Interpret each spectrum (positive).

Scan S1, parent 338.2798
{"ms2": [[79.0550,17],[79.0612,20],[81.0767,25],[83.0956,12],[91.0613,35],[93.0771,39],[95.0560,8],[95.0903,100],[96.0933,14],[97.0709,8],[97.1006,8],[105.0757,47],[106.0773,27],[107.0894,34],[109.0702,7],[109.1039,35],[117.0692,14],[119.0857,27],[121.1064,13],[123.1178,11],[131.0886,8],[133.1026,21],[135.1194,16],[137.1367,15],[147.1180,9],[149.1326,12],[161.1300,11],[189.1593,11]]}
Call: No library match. Formula: undetermined. By mass alone: 149.1326 C11H17+, 147.1180 C11H15+, 123.1178 C9H15+, 119.0857 C9H11+, 79.0550 C6H7+. RT 7.8 min.

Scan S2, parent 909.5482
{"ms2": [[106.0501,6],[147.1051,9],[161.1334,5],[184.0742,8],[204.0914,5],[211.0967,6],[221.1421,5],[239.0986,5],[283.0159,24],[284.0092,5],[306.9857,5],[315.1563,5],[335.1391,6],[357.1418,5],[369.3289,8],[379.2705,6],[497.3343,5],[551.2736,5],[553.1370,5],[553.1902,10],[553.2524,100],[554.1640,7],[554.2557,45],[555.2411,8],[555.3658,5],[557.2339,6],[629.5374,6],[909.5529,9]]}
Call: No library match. Formula: undetermined. By mass alone: 161.1334 C12H17+, 106.0501 C3H8NO3+. RT 8.4 min.

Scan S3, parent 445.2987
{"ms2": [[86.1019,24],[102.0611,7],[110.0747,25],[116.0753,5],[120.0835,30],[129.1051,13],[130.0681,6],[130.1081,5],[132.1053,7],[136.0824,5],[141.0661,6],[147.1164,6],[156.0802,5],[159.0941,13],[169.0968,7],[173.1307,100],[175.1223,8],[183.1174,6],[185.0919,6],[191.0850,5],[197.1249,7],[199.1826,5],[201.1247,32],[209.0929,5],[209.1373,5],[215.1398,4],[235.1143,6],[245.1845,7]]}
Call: Ion formula probably C21H41N4O6+. This scan alone may not settle the call. Much of the strong signal is not assigned to this ion. RT 4.0 min.

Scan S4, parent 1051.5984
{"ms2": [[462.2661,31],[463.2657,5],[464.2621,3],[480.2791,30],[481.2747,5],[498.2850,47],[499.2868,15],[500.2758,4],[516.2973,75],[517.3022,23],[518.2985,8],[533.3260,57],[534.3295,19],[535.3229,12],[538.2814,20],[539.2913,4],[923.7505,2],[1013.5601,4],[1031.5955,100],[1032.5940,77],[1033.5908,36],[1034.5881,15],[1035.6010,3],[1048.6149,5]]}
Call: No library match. Formula: undetermined. Losses from the precursor: H2O to 1033.5908, HF to 1031.5955. RT 4.6 min.

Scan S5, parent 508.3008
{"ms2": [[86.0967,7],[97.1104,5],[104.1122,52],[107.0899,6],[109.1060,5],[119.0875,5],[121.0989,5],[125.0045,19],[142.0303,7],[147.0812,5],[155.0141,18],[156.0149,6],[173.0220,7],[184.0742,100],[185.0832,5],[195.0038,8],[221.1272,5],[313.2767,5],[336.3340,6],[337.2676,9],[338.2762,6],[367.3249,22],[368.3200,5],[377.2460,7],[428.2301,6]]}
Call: Fragment formulas: 184.0742 C5H15NO4P+, 173.0220 C3H10O6P+, 86.0967 C5H12N+. Ion formula probably C24H47NO8P+. Likely class: Glycerophospholipids. RT 7.4 min.

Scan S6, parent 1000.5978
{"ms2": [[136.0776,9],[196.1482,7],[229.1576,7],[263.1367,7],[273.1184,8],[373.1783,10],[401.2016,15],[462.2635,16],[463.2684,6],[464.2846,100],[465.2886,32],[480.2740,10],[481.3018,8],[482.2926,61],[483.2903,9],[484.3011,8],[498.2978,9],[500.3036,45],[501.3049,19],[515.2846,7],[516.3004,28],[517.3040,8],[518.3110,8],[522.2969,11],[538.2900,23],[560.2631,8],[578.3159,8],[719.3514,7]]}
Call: Composition C52H91N2O12S2+; not identified further. The selected precursor is its M+1 isotope peak. RT 5.4 min.

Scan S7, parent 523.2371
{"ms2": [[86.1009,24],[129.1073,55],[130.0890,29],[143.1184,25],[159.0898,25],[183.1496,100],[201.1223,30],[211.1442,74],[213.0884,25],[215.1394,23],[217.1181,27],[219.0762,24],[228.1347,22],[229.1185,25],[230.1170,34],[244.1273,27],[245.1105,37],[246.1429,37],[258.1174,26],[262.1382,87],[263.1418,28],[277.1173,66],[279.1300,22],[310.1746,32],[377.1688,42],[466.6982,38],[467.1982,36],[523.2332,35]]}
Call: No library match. Formula: undetermined. RT 3.0 min.

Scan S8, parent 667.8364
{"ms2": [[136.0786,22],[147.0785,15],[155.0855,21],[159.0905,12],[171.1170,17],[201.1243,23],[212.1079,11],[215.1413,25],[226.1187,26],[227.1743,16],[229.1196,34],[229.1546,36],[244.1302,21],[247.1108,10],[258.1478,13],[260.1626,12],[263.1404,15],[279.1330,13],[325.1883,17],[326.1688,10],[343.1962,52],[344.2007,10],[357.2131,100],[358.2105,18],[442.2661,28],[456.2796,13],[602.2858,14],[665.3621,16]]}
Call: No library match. Formula: undetermined. By mass alone: 171.1170 C13H15+, 155.0855 C12H11+. RT 3.9 min.

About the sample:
Organism: Mus musculus
Acquired on: maXis 4G
Preparation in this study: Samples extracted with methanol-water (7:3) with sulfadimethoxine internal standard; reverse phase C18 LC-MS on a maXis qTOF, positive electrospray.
Run details: material: duodenum; extract: methanol-water (7:3); treatment: taurocholic acid gavage
Data set: Bile acids gavage experiment
